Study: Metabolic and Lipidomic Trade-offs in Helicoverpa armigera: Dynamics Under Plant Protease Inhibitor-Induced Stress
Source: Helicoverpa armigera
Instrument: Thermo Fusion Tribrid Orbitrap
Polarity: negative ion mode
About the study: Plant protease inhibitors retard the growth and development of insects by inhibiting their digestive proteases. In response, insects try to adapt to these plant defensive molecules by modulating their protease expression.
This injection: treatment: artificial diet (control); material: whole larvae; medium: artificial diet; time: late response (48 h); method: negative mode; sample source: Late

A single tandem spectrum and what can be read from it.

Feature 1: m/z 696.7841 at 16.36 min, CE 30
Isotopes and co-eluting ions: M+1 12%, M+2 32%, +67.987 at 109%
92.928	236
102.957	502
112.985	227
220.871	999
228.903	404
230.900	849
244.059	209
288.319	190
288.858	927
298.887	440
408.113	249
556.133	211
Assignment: Likely inorganic or metal-containing ion.
